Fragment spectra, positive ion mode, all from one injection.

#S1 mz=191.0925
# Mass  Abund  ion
67.0305  0.25
69.9937  0.09
80.0507  0.03
81.0460  0.03
83.0616  0.04
94.0540  0.03
107.0612  0.03
108.0569  0.07
120.0569  0.07
121.0639  0.25  C6H7N3+•
132.0571  0.04
148.0763  0.09
148.0885  0.08
149.0822  1.00  C7H9N4+ (loss of C2H2O)
150.0874  0.09
151.1001  0.08
161.0841  0.12
173.0840  0.05
189.1156  0.10
191.0950  0.04  C9H11N4O+ precursor
What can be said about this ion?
Ion formula probably C9H11N4O+. This spectrum alone may not be enough to confirm it. Eluted at 737 s.

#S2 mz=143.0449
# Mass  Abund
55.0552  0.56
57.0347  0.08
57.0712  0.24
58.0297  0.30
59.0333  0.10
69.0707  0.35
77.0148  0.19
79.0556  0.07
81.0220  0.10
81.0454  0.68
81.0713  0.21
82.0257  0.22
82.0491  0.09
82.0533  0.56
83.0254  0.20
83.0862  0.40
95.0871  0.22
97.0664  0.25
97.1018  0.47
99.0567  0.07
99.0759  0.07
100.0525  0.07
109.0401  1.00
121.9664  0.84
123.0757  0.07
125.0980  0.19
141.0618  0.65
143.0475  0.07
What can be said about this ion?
C5H7N2O3+; most likely C5H6N2O3 as [M+H]+. No structure assigned. Some main peaks are unassigned, so the spectrum may be mixed. Eluted at 737 s.

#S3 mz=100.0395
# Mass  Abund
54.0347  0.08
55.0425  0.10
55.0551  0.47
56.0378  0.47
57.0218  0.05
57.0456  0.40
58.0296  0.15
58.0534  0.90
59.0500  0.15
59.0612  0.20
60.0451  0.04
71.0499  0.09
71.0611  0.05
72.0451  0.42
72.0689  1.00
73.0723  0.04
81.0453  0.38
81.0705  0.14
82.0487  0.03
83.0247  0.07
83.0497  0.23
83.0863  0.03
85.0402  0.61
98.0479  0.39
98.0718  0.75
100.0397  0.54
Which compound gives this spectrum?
Ion formula probably C4H6NO2+. This spectrum alone may not be enough to confirm it. Some main peaks are unassigned, so the spectrum may be mixed. Eluted at 738 s.

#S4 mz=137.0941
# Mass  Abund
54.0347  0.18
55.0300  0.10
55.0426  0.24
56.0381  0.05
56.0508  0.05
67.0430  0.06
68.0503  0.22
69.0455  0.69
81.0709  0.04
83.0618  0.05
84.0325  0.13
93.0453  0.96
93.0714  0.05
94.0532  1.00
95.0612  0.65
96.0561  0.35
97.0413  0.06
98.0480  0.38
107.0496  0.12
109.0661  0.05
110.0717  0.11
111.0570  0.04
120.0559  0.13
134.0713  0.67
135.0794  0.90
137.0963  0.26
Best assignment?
Low-mass fragments fit 95.0612 C5H7N2+, 93.0453 C5H5N2+, 69.0455 C3H5N2+, 68.0503 C4H6N+. Eluted at 738 s.

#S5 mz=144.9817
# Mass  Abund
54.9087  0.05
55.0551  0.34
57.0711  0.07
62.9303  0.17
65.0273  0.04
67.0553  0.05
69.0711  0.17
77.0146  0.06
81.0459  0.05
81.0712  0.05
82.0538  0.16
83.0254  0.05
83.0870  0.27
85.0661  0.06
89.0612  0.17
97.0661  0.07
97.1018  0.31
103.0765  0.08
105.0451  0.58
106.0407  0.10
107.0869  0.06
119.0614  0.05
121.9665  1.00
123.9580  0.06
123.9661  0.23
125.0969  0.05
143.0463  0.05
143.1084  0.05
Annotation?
No confident match or formula. Eluted at 738 s.

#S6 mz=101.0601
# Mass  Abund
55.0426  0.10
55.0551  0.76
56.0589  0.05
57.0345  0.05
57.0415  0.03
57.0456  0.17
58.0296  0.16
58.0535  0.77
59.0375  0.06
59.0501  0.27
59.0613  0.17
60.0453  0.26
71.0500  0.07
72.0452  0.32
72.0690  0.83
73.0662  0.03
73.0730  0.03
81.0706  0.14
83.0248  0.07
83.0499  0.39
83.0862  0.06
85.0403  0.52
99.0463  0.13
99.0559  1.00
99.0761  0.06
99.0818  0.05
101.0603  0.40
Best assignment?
C5H9O2+; most likely C5H8O2 as [M+H]+. No structure assigned. Some main peaks are unassigned, so the spectrum may be mixed. Eluted at 740 s.

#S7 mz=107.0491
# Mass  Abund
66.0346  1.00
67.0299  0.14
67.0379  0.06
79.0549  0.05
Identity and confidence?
Ion formula probably C7H7O+. Some main peaks are unassigned, so the spectrum may be mixed. Eluted at 740 s.

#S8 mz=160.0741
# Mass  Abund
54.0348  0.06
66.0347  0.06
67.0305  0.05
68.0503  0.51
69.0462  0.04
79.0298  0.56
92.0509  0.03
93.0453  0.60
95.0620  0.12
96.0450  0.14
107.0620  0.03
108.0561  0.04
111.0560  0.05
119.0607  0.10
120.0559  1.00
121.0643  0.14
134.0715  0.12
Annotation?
Low-mass fragments fit 119.0607 C7H7N2+, 96.0450 C5H6NO+, 93.0453 C5H5N2+, 68.0503 C4H6N+, 66.0347 C4H4N+, 54.0348 C3H4N+. Eluted at 740 s.

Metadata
Organism listed for the study: Law enforcement seizures, Powder
Extract: methanol
Material: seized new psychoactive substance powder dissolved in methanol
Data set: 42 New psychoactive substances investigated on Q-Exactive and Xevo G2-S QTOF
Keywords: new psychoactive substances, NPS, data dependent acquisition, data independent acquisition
